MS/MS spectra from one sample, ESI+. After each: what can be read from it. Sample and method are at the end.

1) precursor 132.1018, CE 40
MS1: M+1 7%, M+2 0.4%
strong (>30%): 86.096 [C5H12N+ loss of CH2O2]
medium (5-30%): 69.070 [C5H9+ loss of CH5NO2]
Call: Ion C6H14NO2+, likely [M+H]+ of C6H13NO2; structure open. Class: Carboxylic acids and derivatives. Retention time: 23.4 min.
Chance of each structure for C6H13NO2 [M+H]+: 0.36 Leucine, CC(C)CC(N)C(=O)O; 0.07 Isoleucine, CCC(C)C(N)C(=O)O; 0.57 not listed

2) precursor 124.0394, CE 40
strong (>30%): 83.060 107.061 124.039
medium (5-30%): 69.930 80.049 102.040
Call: Best ion formula, uncertain: C6H6NO2+. This scan alone may not settle the call. The spectrum may be mixed. Retention time: 23.5 min.

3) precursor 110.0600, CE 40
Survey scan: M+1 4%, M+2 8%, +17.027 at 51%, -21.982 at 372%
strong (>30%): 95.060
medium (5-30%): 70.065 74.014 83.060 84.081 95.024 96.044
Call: By mass alone: 96.044 C5H6NO+, 70.065 C4H8N+. Commonly read as 70.065 (proline immonium), though other structures fit. No formula scored well. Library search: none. Retention time: 23.9 min.

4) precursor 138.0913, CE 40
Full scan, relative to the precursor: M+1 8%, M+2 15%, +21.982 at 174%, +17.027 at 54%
strong (>30%): 121.065 [C8H9O+ loss of NH3] 138.091 [C8H12NO+ (precursor)]
medium (5-30%): 93.070 [C7H9+ loss of CH3NO] 94.929 103.054 [C8H7+ loss of H2O + NH3] 121.040 121.076
weak (<5%): 135.910
Call: Best ion formula, uncertain: C8H12NO+. The call may need more than this one scan. Retention time: 23.9 min.

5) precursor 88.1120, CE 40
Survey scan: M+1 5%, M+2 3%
strong (>30%): 72.081 [C4H10N+ loss of CH4]
Call: The ion is C5H14N+. Retention time: 24.7 min.
Chance of each structure for C5H13N [M+H]+: 0.10 N,N-Dimethylisopropylamine, CC(C)N(C)C; 0.05 N,N-dimethylpropan-1-amine, CCCN(C)C; 0.85 not listed

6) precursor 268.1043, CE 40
strong (>30%): 136.062 [C5H6N5+]
medium (5-30%): 52.861 74.469 121.585 128.156 139.382 260.545
Call: The ion is C10H14N5O4+. This scan alone may not settle the call. Retention time: 25.0 min.
Chance of each structure for C10H13N5O4 [M+H]+: 0.24 Adenosine, Nc1ncnc2c1ncn2C1OC(CO)C(O)C1O; 0.03 2-(hydroxymethyl)-5-(2-imino-1H-purin-9-yl)oxolane-3,4-diol, N=c1nc2c(c[nH]1)ncn2C1OC(CO)C(O)C1O; 0.73 not listed

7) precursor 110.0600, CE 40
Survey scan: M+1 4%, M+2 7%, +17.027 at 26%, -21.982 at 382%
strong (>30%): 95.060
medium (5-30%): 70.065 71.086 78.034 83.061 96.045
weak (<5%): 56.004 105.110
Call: By mass alone: 96.045 C5H6NO+, 78.034 C5H4N+, 70.065 C4H8N+. Commonly read as 70.065 (proline immonium), though other structures fit. No formula scored well. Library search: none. Retention time: 25.0 min.

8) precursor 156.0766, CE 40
strong (>30%): 58.065 [C3H8N+ loss of C3H2N2O2] 110.071 [C5H8N3+ loss of CH2O2] 138.066 [C6H8N3O+ loss of H2O] 156.078 [C6H10N3O2+ (precursor)]
medium (5-30%): 70.065 [C4H8N+ loss of C2H2N2O2] 72.081 [C4H10N+ loss of C2N2O2] 81.045 [C4H5N2+ loss of C2H5NO2] 85.076 [C4H9N2+ loss of C2HNO2] 115.087 138.056
Call: Ion C6H10N3O2+, likely [M+H]+ of C6H9N3O2; structure open. The spectrum may be mixed. Retention time: 25.1 min.

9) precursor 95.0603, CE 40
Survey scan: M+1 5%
strong (>30%): 54.034 [C3H4N+ loss of C2H3N] 95.060 [C5H7N2+ (precursor)]
Call: The ion is C5H7N2+. This scan alone may not settle the call. Retention time: 25.2 min.

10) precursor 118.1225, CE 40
strong (>30%): 72.081 [C4H10N+ loss of C2H6O] 118.123 [C6H16NO+ (precursor)]
medium (5-30%): 55.055 [C4H7+ loss of C2H9NO] 100.112 [C6H14N+ loss of H2O]
Call: Likely N,N-Diethylethanolamine, CCN(CC)CCO (C6H15NO, [M+H]+). Class: Organonitrogen compounds. The spectrum may be mixed. Retention time: 25.2 min.
Chance of each structure for C6H15NO [M+H]+: 0.80 N,N-Diethylethanolamine, CCN(CC)CCO; 0.20 not listed

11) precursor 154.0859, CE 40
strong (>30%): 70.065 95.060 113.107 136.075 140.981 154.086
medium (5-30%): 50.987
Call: Ion C8H12NO2+, likely [M+H]+ of C8H11NO2; structure open. The spectrum may be mixed. Retention time: 25.2 min.

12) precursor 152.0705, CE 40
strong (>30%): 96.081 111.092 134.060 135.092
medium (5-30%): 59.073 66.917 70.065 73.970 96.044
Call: Ion C8H10NO2+, likely [M+H]+ of C8H9NO2; structure open. The spectrum may be mixed. Retention time: 25.2 min.

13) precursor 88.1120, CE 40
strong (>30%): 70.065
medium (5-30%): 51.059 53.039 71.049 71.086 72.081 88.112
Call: Ion C5H14N+, likely [M+H]+ of C5H13N; structure open. The spectrum may be mixed. Retention time: 25.3 min.

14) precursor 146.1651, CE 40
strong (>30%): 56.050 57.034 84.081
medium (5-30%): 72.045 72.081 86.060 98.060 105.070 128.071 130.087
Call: The ion is C7H20N3+. The spectrum may be mixed. Retention time: 25.4 min.

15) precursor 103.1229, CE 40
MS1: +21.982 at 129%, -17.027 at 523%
strong (>30%): 86.096 [C5H12N+ loss of NH3]
medium (5-30%): 58.065 [C3H8N+ loss of C2H7N] 62.060 69.070
Call: Likely Cadaverine, NCCCCCN (C5H14N2, [M+H]+). Class: Organonitrogen compounds. Retention time: 25.5 min.
Chance of each structure for C5H14N2 [M+H]+: 0.75 Cadaverine, NCCCCCN; 0.25 not listed

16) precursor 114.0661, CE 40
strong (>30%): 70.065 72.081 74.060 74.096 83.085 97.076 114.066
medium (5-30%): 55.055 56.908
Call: Ion C4H8N3O+, likely [M+H]+ of C4H7N3O; structure open. The spectrum may be mixed. Retention time: 25.5 min.

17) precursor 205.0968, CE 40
strong (>30%): 98.867 99.055 [C4H7N2O+] 136.075 [C8H10NO+ loss of C3H3NO]
Call: Best ion formula, uncertain: C11H13N2O2+. The spectrum may be mixed. Retention time: 25.6 min.

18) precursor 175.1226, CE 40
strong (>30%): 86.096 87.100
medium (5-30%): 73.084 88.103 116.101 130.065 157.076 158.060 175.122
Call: Ion C11H15N2+, likely [M+H]+ of C11H14N2; structure open. Some main peaks are unassigned, so the spectrum may be mixed. The spectrum may be mixed. Retention time: 25.8 min.

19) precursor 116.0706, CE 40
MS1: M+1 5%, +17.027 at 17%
strong (>30%): 70.065 [C4H8N+ loss of CH2O2]
medium (5-30%): 58.065 [C3H8N+ loss of C2H2O2] 116.071 [C5H10NO2+ (precursor)]
weak (<5%): 98.071
Call: Ion C5H10NO2+, likely [M+H]+ of C5H9NO2; structure open. Class: Carboxylic acids and derivatives. Retention time: 25.9 min.
Chance of each structure for C5H9NO2 [M+H]+: 0.20 Proline, O=C(O)C1CCCN1; 0.80 not listed

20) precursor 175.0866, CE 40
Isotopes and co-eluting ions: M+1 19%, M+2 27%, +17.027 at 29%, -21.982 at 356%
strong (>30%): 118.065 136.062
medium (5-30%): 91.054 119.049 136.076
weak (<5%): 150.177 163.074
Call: By mass alone: 136.062 C5H6N5+, 118.065 C8H8N+, 91.054 C7H7+. Commonly read as 136.062 (protonated adenine), though other structures fit. No formula scored well. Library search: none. Retention time: 25.9 min.

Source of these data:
Organism or sample type: Mus musculus
MS platform: Thermo Q Exactive Orbitrap
Extract: 80% methanol
Material: T cells
Sample: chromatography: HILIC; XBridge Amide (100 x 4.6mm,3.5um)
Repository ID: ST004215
